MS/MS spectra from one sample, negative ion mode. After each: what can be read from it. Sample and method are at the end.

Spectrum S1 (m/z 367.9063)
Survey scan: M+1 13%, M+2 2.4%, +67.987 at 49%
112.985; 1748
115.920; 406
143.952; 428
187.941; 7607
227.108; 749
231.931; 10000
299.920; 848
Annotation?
Reads as inorganic or metal-containing ion. Eluted at 20.7 min. CE 25.

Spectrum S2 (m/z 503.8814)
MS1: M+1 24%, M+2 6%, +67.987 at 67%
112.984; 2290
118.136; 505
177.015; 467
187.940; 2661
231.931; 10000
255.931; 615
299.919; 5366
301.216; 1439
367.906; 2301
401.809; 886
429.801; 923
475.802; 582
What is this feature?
Reads as inorganic or metal-containing ion. Eluted at 20.7 min. CE 25.

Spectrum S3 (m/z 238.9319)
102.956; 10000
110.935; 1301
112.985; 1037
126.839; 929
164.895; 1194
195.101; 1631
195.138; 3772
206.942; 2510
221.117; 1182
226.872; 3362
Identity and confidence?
Reads as inorganic or metal-containing ion. The spectrum may be mixed. Eluted at 20.6 min. CE 25.

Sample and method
MS platform: Thermo Q Exactive Plus Orbitrap
Preparation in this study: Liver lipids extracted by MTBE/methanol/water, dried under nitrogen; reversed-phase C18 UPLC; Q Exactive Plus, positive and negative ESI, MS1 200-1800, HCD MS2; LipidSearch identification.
Method: negative mode, reversed phase C18
Run type: pooled QC
This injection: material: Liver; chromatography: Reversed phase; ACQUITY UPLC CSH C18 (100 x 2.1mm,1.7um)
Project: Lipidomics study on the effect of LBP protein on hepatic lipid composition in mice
